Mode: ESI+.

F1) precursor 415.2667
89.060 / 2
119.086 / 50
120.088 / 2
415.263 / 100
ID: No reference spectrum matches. Candidate ion formulas, none certain: C20H40NaO7+ 0.32. By mass alone: 119.086 C9H11+.

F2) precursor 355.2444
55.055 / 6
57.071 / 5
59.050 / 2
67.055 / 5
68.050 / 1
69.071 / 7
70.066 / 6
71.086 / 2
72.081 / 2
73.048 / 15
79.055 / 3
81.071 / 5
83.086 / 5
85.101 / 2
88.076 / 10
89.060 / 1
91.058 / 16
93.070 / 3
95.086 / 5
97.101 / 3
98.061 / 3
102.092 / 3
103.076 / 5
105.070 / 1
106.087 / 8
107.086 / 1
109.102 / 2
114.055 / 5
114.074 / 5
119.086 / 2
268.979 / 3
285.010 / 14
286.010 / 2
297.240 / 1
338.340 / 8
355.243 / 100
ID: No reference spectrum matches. No confident formula. By mass alone: 119.086 C9H11+, 114.055 C5H8NO2+, 109.102 C8H13+, 107.086 C8H11+, 106.087 C4H12NO2+, 105.070 C8H9+, 103.076 C5H11O2+, 102.092 C5H12NO+, 98.061 C5H8NO+, 97.101 C7H13+, 95.086 C7H11+, 93.070 C7H9+, 89.060 C4H9O2+, 88.076 C4H10NO+, 85.101 C6H13+, 83.086 C6H11+, 81.071 C6H9+, 79.055 C6H7+, 72.081 C4H10N+, 71.086 C5H11+, 70.066 C4H8N+, 69.071 C5H9+, 68.050 C4H6N+, 67.055 C5H7+, 59.050 C3H7O+, 57.071 C4H9+, 55.055 C4H7+. Possible markers: 70.066 (proline immonium).

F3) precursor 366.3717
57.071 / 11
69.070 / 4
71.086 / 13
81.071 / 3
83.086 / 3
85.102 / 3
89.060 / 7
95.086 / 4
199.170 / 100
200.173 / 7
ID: Best ion formula, uncertain: C24H48NO+. A better scan would help confirm this. Much of the strong signal is not assigned to this ion.

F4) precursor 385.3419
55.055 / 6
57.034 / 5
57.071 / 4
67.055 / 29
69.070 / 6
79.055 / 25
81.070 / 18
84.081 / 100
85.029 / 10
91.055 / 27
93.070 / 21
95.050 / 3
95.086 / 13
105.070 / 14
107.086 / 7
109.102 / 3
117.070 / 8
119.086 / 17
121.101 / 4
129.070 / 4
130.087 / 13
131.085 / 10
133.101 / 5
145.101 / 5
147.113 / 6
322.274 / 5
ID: Ion C22H45N2O3+, likely [M+H]+ of C22H44N2O3; structure open. Likely class: Carboxylic acids and derivatives. (p = 0.97).
Structure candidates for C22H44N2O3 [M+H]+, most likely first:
  2-amino-6-(hexadecanoylamino)hexanoic acid, CCCCCCCCCCCCCCCC(=O)NCCCCC(N)C(=O)O (0.14)
  something else (0.86)
Peak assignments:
  55.055 C4H7+
  57.034 C3H5O+
  67.055 C5H7+
  69.070 C5H9+
  79.055 C6H7+
  81.070 C6H9+
  84.081 C5H10N+
  85.029 C4H5O2+
  91.055 C7H7+
  93.070 C7H9+
  95.086 C7H11+
  105.070 C8H9+
  107.086 C8H11+
  117.070 C9H9+
  119.086 C9H11+
  130.087 C6H12NO2+
  133.101 C10H13+
  145.101 C11H13+
  147.113 C6H15N2O2+

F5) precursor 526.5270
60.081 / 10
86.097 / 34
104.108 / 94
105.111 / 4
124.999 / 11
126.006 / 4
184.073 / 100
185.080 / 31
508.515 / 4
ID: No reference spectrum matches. No confident formula. By mass alone: 104.108 C5H14NO+, 86.097 C5H12N+, 60.081 C3H10N+. Possible markers: 104.108 (choline).

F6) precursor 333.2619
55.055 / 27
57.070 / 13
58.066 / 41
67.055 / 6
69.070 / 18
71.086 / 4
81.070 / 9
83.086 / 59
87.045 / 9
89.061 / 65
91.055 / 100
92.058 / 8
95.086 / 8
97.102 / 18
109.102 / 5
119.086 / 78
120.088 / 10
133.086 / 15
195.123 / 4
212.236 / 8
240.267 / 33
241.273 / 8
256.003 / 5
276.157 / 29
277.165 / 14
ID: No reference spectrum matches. No confident formula. By mass alone: 119.086 C9H11+, 97.102 C7H13+, 95.086 C7H11+, 91.055 C7H7+, 89.061 C4H9O2+, 87.045 C4H7O2+, 83.086 C6H11+, 81.070 C6H9+, 69.070 C5H9+, 67.055 C5H7+, 58.066 C3H8N+, 57.070 C4H9+, 55.055 C4H7+. Possible markers: 91.055 (benzyl or tropylium), 89.061 (polyethylene glycol unit).

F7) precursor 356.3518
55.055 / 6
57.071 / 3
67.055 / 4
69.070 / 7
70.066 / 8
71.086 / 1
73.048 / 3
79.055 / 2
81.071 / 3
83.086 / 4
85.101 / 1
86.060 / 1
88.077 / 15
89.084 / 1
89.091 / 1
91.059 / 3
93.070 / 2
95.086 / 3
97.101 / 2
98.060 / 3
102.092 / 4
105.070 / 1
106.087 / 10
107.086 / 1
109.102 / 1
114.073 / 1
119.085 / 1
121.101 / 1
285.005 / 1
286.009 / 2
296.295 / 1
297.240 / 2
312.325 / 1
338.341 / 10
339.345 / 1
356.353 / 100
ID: Tentatively n-oleyldiethanolamine, CCCCCCCCC=CCCCCCCCCN(CCO)CCO or a related isomer (C22H45NO2, [M+H]+). (p = 0.68).
Structure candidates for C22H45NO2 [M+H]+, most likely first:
  n-oleyldiethanolamine, CCCCCCCCC=CCCCCCCCCN(CCO)CCO (0.68)
  something else (0.32)
Peak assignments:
  55.055 C4H7+
  57.071 C4H9+
  67.055 C5H7+
  69.070 C5H9+
  70.066 C4H8N+
  71.086 C5H11+
  79.055 C6H7+
  81.071 C6H9+
  83.086 C6H11+
  85.101 C6H13+
  86.060 C4H8NO+
  88.077 C4H10NO+
  93.070 C7H9+
  95.086 C7H11+
  97.101 C7H13+
  98.060 C5H8NO+
  102.092 C5H12NO+
  105.070 C8H9+
  106.087 C4H12NO2+
  107.086 C8H11+
  109.102 C8H13+
  119.085 C9H11+
  121.101 C9H13+
  296.295 C19H38NO+ (loss of C3H8O)
  356.353 C22H46NO2+ (precursor)

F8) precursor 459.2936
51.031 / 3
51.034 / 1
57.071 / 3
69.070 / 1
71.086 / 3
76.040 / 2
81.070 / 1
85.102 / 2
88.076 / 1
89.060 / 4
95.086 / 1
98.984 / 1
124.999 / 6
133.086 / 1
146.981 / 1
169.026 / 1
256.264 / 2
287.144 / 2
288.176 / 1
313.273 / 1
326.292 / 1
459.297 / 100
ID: Ion C22H44NaO8+, likely [M+Na]+ of C22H44O8; structure open. Likely class: Fatty Acyls. Another ion of the same compound would help confirm this. (p = 0.87).
Peak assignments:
  57.071 C4H9+
  69.070 C5H9+
  71.086 C5H11+
  81.070 C6H9+
  85.102 C6H13+
  89.060 C4H9O2+
  95.086 C7H11+
  133.086 C6H13O3+
  459.297 C22H44NaO8+ (precursor)

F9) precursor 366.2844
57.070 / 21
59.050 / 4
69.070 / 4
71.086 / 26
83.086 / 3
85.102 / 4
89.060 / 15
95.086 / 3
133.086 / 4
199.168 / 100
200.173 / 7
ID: Ion C18H40NO6+, likely [M+NH4]+ of C18H36O6; structure open.

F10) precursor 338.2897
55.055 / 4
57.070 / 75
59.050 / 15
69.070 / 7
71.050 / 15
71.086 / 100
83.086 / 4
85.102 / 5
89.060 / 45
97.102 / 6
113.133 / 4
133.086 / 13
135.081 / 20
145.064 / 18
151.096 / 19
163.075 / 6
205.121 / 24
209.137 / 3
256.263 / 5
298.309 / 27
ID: Ion C17H40NO5+, likely [M+NH4]+ of C17H36O5; structure open. (p = 0.76).
Peak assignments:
  55.055 C4H7+
  57.070 C4H9+
  59.050 C3H7O+
  69.070 C5H9+
  71.050 C4H7O+
  71.086 C5H11+
  83.086 C6H11+
  85.102 C6H13+
  97.102 C7H13+
  113.133 C8H17+
  135.081 C9H11O+

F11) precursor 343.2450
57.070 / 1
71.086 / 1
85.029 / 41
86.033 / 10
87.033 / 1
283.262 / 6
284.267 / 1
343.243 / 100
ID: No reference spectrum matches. No confident formula. By mass alone: 85.029 C4H5O2+.

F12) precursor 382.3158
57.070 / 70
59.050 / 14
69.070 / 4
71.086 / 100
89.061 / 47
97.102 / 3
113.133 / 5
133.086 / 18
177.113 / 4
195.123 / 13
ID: Tentatively 3,6,9,12,15-Pentaoxatetracosan-1-ol, CCCCCCCCCOCCOCCOCCOCCOCCO or a related isomer (C19H40O6, [M+NH4]+). Likely class: Organooxygen compounds. (p = 0.51).
Peak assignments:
  57.070 C4H9+
  59.050 C3H7O+
  71.086 C5H11+
  89.061 C4H9O2+
  113.133 C8H17+
  133.086 C6H13O3+
  177.113 C8H17O4+
  195.123 C8H19O5+

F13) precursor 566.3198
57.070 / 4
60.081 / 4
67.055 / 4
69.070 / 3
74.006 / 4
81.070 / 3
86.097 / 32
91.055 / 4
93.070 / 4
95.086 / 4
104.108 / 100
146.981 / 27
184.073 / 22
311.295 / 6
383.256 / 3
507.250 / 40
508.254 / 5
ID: Ion C28H50NNaO7P+, likely [M+Na]+ of C28H50NO7P; structure open. Likely class: Glycerophospholipids. (p = 0.94).
Peak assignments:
  60.081 C3H10N+
  67.055 C5H7+
  86.097 C5H12N+
  104.108 C5H14NO+
  311.295 C20H39O2+
  507.250 C25H41NaO7P+ (loss of C3H9N)

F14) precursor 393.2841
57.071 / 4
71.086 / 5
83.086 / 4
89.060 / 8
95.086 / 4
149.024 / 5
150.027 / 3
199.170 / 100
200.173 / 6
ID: Tentatively CCCCCCCCCC(=O)OCCOCCOCCOCCOCCO (C20H40O7, [M+H]+). Likely class: Fatty Acyls. (p = 0.67).
Structure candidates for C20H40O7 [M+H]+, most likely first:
  CCCCCCCCCC(=O)OCCOCCOCCOCCOCCO (0.67)
  something else (0.33)
Peak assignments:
  71.086 C5H11+
  83.086 C6H11+
  89.060 C4H9O2+
  199.170 C12H23O2+

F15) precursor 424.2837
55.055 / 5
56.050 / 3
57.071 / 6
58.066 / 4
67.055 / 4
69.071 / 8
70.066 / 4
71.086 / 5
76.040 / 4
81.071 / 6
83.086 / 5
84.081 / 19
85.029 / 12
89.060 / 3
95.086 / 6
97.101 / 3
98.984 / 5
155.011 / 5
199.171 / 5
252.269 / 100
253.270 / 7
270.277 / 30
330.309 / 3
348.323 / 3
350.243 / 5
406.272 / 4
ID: Tentatively the lipid LPE O-15:1 (C20H42NO6P, [M+H]+). (p = 0.66).
Peak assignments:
  55.055 C4H7+
  57.071 C4H9+
  69.071 C5H9+
  71.086 C5H11+
  76.040 C2H6NO2+
  81.071 C6H9+
  83.086 C6H11+
  84.081 C5H10N+
  85.029 C4H5O2+
  95.086 C7H11+
  98.984 H4O4P+
  155.011 C3H8O5P+
  199.171 C12H23O2+
  252.269 C17H34N+
  406.272 C20H41NO5P+ (loss of H2O)

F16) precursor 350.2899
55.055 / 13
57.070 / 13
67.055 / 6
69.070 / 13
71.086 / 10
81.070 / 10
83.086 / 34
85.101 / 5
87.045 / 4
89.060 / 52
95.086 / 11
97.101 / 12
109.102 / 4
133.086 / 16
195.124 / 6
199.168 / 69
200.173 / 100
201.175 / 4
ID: Ion C18H40NO5+, likely [M+NH4]+ of C18H36O5; structure open. (p = 0.92).
Structure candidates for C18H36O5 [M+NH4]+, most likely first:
  C=CCCCCCCCCOCCOCCOCCOCCO (in silico) (0.17)
  something else (0.83)
Peak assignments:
  55.055 C4H7+
  57.070 C4H9+
  67.055 C5H7+
  69.070 C5H9+
  71.086 C5H11+
  81.070 C6H9+
  83.086 C6H11+
  85.101 C6H13+
  87.045 C4H7O2+
  95.086 C7H11+
  97.101 C7H13+
  109.102 C8H13+
  195.124 C8H19O5+

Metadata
Study organism: Rattus norvegicus
MS platform: Thermo Q Exactive HF-X Orbitrap
Preparation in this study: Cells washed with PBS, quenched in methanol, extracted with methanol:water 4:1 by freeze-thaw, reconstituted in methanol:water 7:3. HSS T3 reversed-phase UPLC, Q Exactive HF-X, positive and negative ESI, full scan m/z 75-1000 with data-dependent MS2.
Method: positive ion mode, reversed phase HSS T3
Sample: material: Rat H9C2 cell line; chromatography: Reversed phase; ACQUITY UPLC HSS T3 (100 x 2.1mm,1.8um)
Study: The metabolic effects of succinylation and desuccinylation of HADHB at lysine 292
